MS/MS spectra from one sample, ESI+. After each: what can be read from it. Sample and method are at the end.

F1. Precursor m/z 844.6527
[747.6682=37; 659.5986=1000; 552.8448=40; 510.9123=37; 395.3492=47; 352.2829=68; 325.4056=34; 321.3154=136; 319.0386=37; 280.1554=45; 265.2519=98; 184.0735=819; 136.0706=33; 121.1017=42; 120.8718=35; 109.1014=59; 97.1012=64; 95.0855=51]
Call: Small ions: 109.1014 C8H13+, 97.1012 C7H13+, 95.0855 C7H11+. No confident formula. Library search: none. tR 1266 s.

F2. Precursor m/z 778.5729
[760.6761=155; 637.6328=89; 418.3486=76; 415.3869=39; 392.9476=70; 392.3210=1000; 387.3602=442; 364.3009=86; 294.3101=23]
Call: Ion formula C45H81NO7P+; adduct and structure open. Class: Glycerophospholipids. A better scan would help confirm this. Estimated probability 0.98. tR 1336 s.
Assigned peaks: 418.3486 = C30H44N+; 364.3009 = C26H38N+

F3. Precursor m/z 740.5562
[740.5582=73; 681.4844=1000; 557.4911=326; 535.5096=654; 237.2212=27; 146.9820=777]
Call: A weak lead: PC O-32:1, C40H80NO7P, [M+Na]+. Estimated probability 0.55. tR 1218 s.
Assigned peaks: 740.5582 = C40H80NNaO7P+ (precursor); 681.4844 = C37H71NaO7P+ loss of C3H9N; 557.4911 = C35H66NaO3+ loss of C5H14NO4P; 535.5096 = C35H67O3+; 146.9820 = C2H5NaO4P+

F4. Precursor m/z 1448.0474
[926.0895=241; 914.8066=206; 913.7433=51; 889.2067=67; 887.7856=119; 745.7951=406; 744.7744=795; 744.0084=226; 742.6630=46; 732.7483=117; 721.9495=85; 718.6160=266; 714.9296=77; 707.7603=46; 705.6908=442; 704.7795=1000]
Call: Best ion formula, uncertain: C82H149N2O14P2+. This ion alone may not settle the call. Much of the strong signal is not assigned to this ion. tR 1242 s.

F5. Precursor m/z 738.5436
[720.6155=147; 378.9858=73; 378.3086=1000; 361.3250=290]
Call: Ion formula C42H77NO7P+; adduct and structure open. A better scan would help confirm this. Much of the strong signal is not assigned to this ion. tR 1293 s.

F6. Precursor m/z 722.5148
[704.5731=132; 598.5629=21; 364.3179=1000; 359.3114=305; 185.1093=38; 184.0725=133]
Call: Ion formula C41H73NO7P+; adduct and structure open. A better scan would help confirm this. tR 1162 s.

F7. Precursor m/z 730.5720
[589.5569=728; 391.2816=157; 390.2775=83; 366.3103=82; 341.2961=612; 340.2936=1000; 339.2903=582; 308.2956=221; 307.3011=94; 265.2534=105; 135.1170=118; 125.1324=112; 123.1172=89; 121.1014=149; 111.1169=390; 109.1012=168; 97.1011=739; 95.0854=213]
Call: Small ions: 135.1170 C10H15+, 125.1324 C9H17+, 123.1172 C9H15+, 121.1014 C9H13+, 111.1169 C8H15+, 109.1012 C8H13+, 97.1011 C7H13+, 95.0854 C7H11+. No confident formula. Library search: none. tR 1340 s.

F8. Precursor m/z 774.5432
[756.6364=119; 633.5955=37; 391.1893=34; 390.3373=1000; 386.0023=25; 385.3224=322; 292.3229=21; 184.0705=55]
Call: Ion formula C45H77NO7P+; adduct and structure open. Class: Glycerophospholipids. A better scan would help confirm this. Estimated probability 0.96. tR 1217 s.
Assigned peaks: 390.3373 = C25H44NO2+

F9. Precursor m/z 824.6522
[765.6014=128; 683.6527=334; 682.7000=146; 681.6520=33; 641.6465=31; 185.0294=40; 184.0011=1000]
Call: Likely formula C48H90NO7P ([M+H]+, ion C48H91NO7P+). A better scan would help confirm this. Estimated probability 0.75. tR 1364 s.
Assigned peaks: 765.6014 = C45H84NO6P+•; 184.0011 = C3H7NO6P+

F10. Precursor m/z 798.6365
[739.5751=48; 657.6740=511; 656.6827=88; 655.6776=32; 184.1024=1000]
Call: Best ion formula, uncertain: C46H89NO7P+. tR 1367 s.

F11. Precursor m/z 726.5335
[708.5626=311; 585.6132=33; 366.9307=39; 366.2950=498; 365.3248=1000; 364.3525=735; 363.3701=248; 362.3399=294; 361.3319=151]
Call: Best ion formula, uncertain: C41H75NO7P+. What was isolated is the M+2 isotope of that ion. tR 1238 s.

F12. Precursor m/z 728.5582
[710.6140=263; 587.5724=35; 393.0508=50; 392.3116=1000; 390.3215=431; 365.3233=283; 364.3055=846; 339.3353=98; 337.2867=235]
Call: Best ion formula, uncertain: C41H79NO7P+. A better scan would help confirm this. tR 1347 s.

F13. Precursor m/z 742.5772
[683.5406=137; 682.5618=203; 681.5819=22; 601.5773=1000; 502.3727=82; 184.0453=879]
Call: Formula candidates: C42H81NO7P+ (96% of fragment height). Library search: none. tR 1232 s.

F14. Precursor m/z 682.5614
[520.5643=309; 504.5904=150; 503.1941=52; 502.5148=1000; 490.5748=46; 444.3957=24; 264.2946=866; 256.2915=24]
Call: Reads as inorganic or metal-containing ion. Estimated probability 0.80. tR 1170 s.

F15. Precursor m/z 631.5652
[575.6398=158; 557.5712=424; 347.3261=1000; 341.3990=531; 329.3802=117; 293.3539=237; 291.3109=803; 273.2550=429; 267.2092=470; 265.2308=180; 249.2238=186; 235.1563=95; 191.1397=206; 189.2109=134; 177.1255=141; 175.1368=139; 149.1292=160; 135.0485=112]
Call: Ion formula C41H75O4+; adduct and structure open. A better scan would help confirm this. Much of the strong signal is not assigned to this ion. tR 1170 s.

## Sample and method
Source: Homo sapiens
MS platform: LTQ Orbitrap Velos
Material: cultured cells (lipid extract)
Method: positive ion mode lipidomics, LC-MS/MS
Strain: HEK293T cell line
Genotype: ZIKV NS4B expression
Data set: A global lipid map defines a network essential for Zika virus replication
